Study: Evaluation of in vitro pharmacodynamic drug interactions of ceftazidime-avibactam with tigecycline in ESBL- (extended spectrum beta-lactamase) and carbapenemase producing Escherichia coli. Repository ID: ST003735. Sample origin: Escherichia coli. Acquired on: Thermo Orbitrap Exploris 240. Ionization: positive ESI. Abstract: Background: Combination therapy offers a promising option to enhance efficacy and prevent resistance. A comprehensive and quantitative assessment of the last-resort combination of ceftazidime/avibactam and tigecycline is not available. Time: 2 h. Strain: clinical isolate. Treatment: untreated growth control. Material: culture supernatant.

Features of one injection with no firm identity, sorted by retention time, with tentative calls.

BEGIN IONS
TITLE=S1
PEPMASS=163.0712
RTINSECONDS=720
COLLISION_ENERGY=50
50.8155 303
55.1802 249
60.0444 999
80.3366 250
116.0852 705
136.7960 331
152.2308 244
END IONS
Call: C5H11N2O4+; most likely C5H10N2O4 as [M+H]+. No structure assigned. Some main peaks are unassigned, so the spectrum may be mixed.

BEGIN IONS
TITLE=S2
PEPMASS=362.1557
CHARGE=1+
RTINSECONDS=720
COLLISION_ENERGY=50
55.0541 182 C4H7+
70.0286 266 C3H4NO+
72.0807 999 C4H10N+
84.0443 326 C4H6NO+
84.0808 120 C5H10N+
102.0549 177 C4H8NO2+
130.0499 277 C5H8NO3+
148.0602 213 C5H10NO4+
217.0825 112 C8H13N2O5+
263.0872 274 C9H15N2O7+
END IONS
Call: [M+H]+ of C14H23N3O8; a weak lead is Val-Asp-Glu, CC(C)C(N)C(=O)NC(CC(=O)O)C(=O)NC(CCC(=O)O)C(=O)O or something close to it.
Structure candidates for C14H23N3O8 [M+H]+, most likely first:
Val-Asp-Glu, CC(C)C(N)C(=O)NC(CC(=O)O)C(=O)NC(CCC(=O)O)C(=O)O (0.26)
CC(C)C(N)C(=O)NC(CC(=O)NC(CCC(=O)O)C(=O)O)C(=O)O (in silico) (0.04)
not listed (0.70)

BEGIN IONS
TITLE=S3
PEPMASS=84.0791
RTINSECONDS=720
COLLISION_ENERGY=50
41.0384 10 C3H5+
42.0337 11 C2H4N+
55.0543 21 C4H7+
56.0494 222 C3H6N+
67.0542 13 C5H7+
84.0807 999 precursor
END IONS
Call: C5H10N+; most likely C5H9N as [M+H]+. No structure assigned. The spectrum may be mixed.
Structure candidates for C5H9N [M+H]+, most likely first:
Pentanenitrile, CCCCC#N (0.11)
2-ethyl-3-methyl-2H-azirine, CCC1N=C1C (0.05)
2-Methylbutyronitrile, CCC(C)C#N (0.05)
not listed (0.79)

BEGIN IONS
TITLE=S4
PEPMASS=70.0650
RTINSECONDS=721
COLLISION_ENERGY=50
41.0386 7 C3H5+
43.0541 13 C3H7+
68.0493 9
70.0650 999 precursor
END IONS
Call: Composition C4H8N+; not identified further. May be an in-source fragment.

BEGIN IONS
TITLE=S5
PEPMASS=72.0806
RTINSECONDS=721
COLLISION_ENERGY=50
55.0541 999 C4H7+
57.0572 148
72.0807 885 precursor
END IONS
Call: Composition C4H10N+; not identified further.

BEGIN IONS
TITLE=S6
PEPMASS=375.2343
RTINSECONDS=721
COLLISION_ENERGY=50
72.0807 801 C4H10N+
84.0443 333 C4H6NO+
84.0807 999 C5H10N+
102.0549 195 C4H8NO2+
129.1020 270 C6H13N2O+
130.0861 421 C6H12NO2+
138.0913 139 C8H12NO+
147.1128 364 C6H15N2O2+
183.1129 270 C9H15N2O2+
201.1232 261 C9H17N2O3+
END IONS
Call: C15H31N6O5+; most likely C15H30N6O5 as [M+H]+. No structure assigned. A better scan would help confirm this. The spectrum may be mixed.

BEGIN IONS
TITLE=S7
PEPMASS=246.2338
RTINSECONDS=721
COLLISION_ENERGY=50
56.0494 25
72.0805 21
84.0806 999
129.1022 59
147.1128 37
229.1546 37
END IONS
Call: Unknown. The spectrum may be mixed.

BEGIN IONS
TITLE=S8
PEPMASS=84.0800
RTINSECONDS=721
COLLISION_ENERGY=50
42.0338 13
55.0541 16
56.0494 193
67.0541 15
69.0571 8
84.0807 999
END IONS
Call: Precursor loses C2H4 to 56.0494. Small ions: 67.0541 C5H7+, 56.0494 C3H6N+, 55.0541 C4H7+, 42.0338 C2H4N+. The spectrum may be mixed.

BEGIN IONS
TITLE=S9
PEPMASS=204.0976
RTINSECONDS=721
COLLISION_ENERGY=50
63.0323 252
84.0443 656 C4H6NO+
130.0499 999 C5H8NO3+
170.0440 309
END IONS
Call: [M+H]+ of C7H13N3O4; a weak lead is Glycyl-L-glutamine, NCC(=O)NC(CCC(N)=O)C(=O)O or something close to it.
Structure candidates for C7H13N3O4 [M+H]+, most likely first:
Glycyl-L-glutamine, NCC(=O)NC(CCC(N)=O)C(=O)O (0.51)
not listed (0.49)

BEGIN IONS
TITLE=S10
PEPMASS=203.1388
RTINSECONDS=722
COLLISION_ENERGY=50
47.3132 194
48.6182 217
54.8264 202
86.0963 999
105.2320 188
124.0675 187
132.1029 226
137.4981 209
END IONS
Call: C9H19N2O3+; most likely C9H18N2O3 as [M+H]+. No structure assigned.

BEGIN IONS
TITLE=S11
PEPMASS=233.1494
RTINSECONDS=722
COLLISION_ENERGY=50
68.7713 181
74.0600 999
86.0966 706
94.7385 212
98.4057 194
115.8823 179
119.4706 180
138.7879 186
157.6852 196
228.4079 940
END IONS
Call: C10H21N2O4+; most likely C10H20N2O4 as [M+H]+. No structure assigned. Some main peaks are unassigned, so the spectrum may be mixed.

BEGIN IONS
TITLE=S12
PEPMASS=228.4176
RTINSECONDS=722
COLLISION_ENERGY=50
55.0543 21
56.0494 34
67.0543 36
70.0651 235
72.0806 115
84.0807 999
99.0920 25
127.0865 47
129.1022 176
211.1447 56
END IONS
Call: No annotation. The spectrum may be mixed.

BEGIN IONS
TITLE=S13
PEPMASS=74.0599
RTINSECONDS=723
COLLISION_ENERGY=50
44.8493 42
46.0652 62 C2H8N+
56.0494 728 C3H6N+
57.0334 397 C3H5O+
74.0599 999 precursor
END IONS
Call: C3H8NO+; most likely C3H7NO as [M+H]+. No structure assigned.
Structure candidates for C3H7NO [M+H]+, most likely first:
Aminoacetone, CC(=O)CN (0.39)
Propanamide, CCC(N)=O (0.09)
2-aminoprop-2-en-1-ol, C=C(N)CO (0.03)
not listed (0.49)

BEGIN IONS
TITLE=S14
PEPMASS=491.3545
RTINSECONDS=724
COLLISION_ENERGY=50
70.0288 207 C3H4NO+
70.0651 214 C4H8N+
72.0805 999 C4H10N+
84.0445 799 C4H6NO+
84.0812 221 C5H10N+
86.0967 306 C5H12N+
102.0550 464 C4H8NO2+
148.0608 333
217.0822 240
245.0767 248 C9H13N2O6+
END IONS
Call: C22H47N6O6+; most likely C11H23N3O3 as [2M+H]+. No structure assigned. Class: Carboxylic acids and derivatives. This ion alone may not settle the call.

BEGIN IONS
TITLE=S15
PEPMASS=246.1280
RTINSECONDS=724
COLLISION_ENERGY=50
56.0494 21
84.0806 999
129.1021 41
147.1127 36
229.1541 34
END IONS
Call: Small ions: 84.0806 C5H10N+. Formula candidates: C18H16N+ (62% of fragment height). The spectrum may be mixed.
